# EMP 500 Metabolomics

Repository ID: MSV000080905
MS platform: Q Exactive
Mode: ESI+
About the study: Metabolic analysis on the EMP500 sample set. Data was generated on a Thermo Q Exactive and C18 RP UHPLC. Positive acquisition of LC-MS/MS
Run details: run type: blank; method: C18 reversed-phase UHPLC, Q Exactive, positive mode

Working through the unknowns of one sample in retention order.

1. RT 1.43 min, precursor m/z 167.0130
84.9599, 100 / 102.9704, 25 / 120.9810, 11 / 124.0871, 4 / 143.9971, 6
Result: Likely inorganic or metal-containing ion. (p = 0.80)

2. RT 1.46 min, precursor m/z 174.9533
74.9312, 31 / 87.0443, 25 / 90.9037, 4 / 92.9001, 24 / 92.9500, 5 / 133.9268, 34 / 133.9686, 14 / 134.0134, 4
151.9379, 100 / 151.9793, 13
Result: Likely inorganic or metal-containing ion. (p = 0.80)

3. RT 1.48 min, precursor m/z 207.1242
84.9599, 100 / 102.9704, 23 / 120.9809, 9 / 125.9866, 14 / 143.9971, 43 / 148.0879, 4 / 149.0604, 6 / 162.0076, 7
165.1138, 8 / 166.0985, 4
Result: Ion formula probably C10H15N4O+. This spectrum alone may not be enough to confirm it. Some main peaks are unassigned, so the spectrum may be mixed.

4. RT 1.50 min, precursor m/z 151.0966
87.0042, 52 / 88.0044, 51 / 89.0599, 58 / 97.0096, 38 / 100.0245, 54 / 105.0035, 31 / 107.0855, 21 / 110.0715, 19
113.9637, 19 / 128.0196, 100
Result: Composition C6H15O4+; not identified further. Some main peaks are unassigned, so the spectrum may be mixed.

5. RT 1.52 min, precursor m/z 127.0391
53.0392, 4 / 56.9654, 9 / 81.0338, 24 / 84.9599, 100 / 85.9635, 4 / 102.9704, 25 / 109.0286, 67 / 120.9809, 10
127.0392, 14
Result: Composition C6H7O3+; not identified further. This scan alone may not settle the call.

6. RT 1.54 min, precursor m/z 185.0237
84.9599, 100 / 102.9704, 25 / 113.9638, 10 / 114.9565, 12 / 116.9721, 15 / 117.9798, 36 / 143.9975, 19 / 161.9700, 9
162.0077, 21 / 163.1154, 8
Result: Likely inorganic or metal-containing ion. (p = 0.80)

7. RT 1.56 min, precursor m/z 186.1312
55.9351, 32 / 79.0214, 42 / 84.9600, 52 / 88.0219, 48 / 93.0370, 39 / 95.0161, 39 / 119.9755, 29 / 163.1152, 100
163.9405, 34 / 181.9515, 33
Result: Ion formula probably C10H20NS+. Some main peaks are unassigned, so the spectrum may be mixed.

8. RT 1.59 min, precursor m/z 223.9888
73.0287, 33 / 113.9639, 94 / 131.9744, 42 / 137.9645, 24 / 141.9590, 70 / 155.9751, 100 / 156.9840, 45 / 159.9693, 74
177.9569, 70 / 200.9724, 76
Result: Likely inorganic or metal-containing ion. (p = 0.80)

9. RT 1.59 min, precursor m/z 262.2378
56.0504, 3 = C3H6N+ / 58.0657, 4 = C3H8N+ / 74.0605, 3 = C3H8NO+ / 87.0566, 3 / 88.0760, 5 = C4H10NO+ / 122.0813, 6 = C4H12NO3+ / 123.1170, 4 = C9H15+ / 141.9581, 4
214.2167, 39 = C13H28NO+ (loss of CH4O2) / 262.2378, 100 = C14H32NO3+ precursor
Result: Tentatively N,N-bis(2-hydroxyethyl)decan-1-amine oxide, CCCCCCCCCC[N+]([O-])(CCO)CCO or a related isomer (C14H31NO3, [M+H]+). (p = 0.63).
Candidates for C14H31NO3 [M+H]+, with the chance of each: 0.63 N,N-bis(2-hydroxyethyl)decan-1-amine oxide, CCCCCCCCCC[N+]([O-])(CCO)CCO; 0.37 other

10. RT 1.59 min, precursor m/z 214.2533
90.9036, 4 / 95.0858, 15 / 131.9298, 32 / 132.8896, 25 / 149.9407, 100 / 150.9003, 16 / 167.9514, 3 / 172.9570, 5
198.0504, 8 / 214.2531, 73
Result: Ion formula probably C14H32N+. Some main peaks are unassigned, so the spectrum may be mixed.

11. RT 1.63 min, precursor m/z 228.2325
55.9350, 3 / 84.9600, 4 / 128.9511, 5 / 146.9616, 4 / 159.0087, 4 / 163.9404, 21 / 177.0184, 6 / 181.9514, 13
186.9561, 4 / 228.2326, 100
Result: Likely inorganic or metal-containing ion. (p = 0.80)

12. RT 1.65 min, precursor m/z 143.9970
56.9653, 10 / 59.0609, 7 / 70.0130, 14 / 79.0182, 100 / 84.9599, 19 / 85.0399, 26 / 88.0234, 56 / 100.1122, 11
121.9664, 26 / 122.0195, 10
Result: No confident formula. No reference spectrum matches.

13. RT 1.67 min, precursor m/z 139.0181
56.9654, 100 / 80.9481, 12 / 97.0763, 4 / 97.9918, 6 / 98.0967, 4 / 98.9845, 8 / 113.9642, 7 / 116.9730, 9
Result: Likely inorganic or metal-containing ion. (p = 0.80)

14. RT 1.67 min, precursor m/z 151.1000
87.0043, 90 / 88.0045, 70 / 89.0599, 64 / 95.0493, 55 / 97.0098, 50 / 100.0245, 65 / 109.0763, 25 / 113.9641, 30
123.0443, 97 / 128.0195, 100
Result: No confident formula. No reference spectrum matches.

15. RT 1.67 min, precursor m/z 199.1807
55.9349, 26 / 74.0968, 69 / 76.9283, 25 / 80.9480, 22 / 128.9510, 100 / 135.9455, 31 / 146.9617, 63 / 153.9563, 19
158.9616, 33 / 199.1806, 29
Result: Ion formula probably C11H23N2O+. Some main peaks are unassigned, so the spectrum may be mixed.

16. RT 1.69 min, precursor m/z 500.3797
59.0497, 100 = C3H7O+ / 80.9482, 14 / 117.0912, 37 = C6H13O2+ / 118.0947, 4 / 175.1333, 15 = C9H19O3+ / 241.7856, 3 / 447.3467, 5
Result: Likely PPG (8), CC(O)COC(C)COC(C)COC(C)COC(C)COC(C)COC(C)COC(C)CO (C24H50O9, [M+NH4]+). Likely class: Organooxygen compounds. (p = 0.71).
Candidates for C24H50O9 [M+NH4]+, with the chance of each: 0.71 PPG (8), CC(O)COC(C)COC(C)COC(C)COC(C)COC(C)COC(C)COC(C)CO; 0.06 CC(O)COC(C)COC(C)COC(C)COCC(C)OCC(C)OCC(C)OCC(C)O; 0.23 other

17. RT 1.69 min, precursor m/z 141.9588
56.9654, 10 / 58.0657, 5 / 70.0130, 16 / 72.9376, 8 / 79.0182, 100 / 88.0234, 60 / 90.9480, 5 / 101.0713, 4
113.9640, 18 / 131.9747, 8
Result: Likely inorganic or metal-containing ion. (p = 0.80)

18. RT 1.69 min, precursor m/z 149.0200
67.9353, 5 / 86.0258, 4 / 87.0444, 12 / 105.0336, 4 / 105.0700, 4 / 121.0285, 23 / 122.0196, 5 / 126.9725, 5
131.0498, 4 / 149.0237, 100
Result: No confident formula. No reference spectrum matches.

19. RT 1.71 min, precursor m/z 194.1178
58.0657, 18 = C3H8N+ / 107.0491, 3 = C7H7O+ (loss of C4H9NO) / 135.0442, 54 = C8H7O2+ (loss of C3H9N) / 136.0479, 2 / 194.1178, 100 = C11H16NO2+ precursor
Result: Tentatively (4-carboxyphenyl)methyl-trimethylazanium, C[N+](C)(C)Cc1ccc(C(=O)O)cc1 (C11H16NO2, [M]+). (p = 0.58).
Candidates for C11H16NO2 [M]+, with the chance of each: 0.58 (4-carboxyphenyl)methyl-trimethylazanium, C[N+](C)(C)Cc1ccc(C(=O)O)cc1; 0.06 (3-carboxyphenyl)methyl-trimethylazanium, C[N+](C)(C)Cc1cccc(C(=O)O)c1; 0.36 other

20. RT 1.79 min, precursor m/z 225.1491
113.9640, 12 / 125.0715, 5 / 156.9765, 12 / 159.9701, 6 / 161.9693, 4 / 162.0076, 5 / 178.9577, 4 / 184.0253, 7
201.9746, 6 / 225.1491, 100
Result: No confident formula. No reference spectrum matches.

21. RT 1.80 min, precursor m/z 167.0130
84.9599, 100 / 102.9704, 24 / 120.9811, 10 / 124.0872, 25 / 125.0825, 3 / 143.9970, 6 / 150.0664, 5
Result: Probably not a sample metabolite as such: calcium adduct ion, CaC5H7N2O2+. (p = 0.89)

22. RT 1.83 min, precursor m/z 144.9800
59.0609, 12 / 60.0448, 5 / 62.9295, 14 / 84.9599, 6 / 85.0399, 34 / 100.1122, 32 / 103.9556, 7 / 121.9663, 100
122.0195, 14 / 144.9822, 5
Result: No confident formula. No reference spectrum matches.

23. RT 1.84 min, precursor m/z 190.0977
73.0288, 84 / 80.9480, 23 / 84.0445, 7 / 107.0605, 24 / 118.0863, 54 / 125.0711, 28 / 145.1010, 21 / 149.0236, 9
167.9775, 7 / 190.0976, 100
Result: Composition C10H12N3O+; not identified further. This scan alone may not settle the call.

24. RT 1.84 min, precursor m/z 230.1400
57.0705, 2 = C4H9+ / 62.0604, 6 / 71.0858, 2 = C5H11+ / 90.0072, 2 / 148.0872, 19 = C8H10N3+ (loss of C4H6N2) / 161.8978, 2 / 189.1139, 16 = C10H13N4+ (loss of C2H3N) / 212.2368, 4
230.1407, 100 = C12H16N5+ precursor
Result: Composition C12H16N5+; not identified further. This scan alone may not settle the call. (p = 0.98)

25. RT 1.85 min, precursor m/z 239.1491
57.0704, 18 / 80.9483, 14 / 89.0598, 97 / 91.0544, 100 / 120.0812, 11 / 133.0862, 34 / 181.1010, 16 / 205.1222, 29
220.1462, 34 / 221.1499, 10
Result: No confident formula. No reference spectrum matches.

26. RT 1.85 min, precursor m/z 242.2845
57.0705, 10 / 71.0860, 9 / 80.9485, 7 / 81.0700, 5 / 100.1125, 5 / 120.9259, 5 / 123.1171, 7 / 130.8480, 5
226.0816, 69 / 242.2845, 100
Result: Composition C16H36N+; not identified further.

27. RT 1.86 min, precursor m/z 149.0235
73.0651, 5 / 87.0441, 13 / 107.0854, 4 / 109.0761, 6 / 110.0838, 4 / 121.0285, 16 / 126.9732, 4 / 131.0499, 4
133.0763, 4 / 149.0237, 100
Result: Ion formula probably C8H5O3+.

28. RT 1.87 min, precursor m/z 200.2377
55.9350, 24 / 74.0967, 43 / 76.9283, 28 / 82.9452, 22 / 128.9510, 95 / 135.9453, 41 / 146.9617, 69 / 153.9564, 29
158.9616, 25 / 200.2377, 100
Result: Ion formula probably C13H30N+. Some main peaks are unassigned, so the spectrum may be mixed.

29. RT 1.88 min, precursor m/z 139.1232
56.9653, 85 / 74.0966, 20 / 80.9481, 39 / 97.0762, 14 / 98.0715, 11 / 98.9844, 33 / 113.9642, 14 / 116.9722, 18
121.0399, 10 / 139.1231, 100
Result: Ion formula probably C8H15N2+. This spectrum alone may not be enough to confirm it.

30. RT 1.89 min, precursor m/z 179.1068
56.9654, 10 / 57.0340, 98 = C3H5O+ / 58.0657, 12 / 73.0287, 24 = C3H5O2+ / 91.0544, 6 = C7H7+ (loss of C4H8O2) / 119.0492, 31 = C8H7O+ (loss of C3H8O) / 138.1028, 6 / 151.0756, 28 = C9H11O2+ (loss of C2H4)
155.9752, 11 / 179.1065, 100 = C11H15O2+ precursor
Result: C11H15O2+; most likely C11H14O2 as [M+H]+. No structure assigned. (p = 0.85)

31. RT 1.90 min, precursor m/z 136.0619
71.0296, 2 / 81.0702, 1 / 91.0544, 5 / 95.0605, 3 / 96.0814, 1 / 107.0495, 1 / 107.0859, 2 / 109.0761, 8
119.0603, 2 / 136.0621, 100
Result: Ion formula probably C5H6N5+.

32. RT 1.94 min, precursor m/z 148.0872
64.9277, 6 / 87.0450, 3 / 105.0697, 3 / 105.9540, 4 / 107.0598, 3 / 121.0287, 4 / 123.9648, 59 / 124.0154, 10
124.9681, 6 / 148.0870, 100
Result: Ion formula probably C8H10N3+. This spectrum alone may not be enough to confirm it.

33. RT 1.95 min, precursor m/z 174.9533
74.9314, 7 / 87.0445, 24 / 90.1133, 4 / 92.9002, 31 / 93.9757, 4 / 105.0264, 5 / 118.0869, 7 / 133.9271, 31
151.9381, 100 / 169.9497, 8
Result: Likely inorganic or metal-containing ion. (p = 0.80)

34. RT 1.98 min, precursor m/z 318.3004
58.0658, 4 = C3H8N+ / 60.0450, 3 = C2H6NO+ / 74.0605, 9 = C3H8NO+ / 82.9453, 4 / 88.0759, 12 = C4H10NO+ / 118.0866, 4 = C5H12NO2+ / 122.0815, 5 = C4H12NO3+ / 270.2793, 38 = C17H36NO+ (loss of CH4O2)
271.2823, 3 / 318.3007, 100 = C18H40NO3+ precursor
Result: Tentatively N,N-bis(2-hydroxyethyl)tetradecan-1-amine oxide, CCCCCCCCCCCCCC[N+]([O-])(CCO)CCO or a related isomer (C18H39NO3, [M+H]+). (p = 0.67).
Candidates for C18H39NO3 [M+H]+, with the chance of each: 0.67 N,N-bis(2-hydroxyethyl)tetradecan-1-amine oxide, CCCCCCCCCCCCCC[N+]([O-])(CCO)CCO; 0.33 other
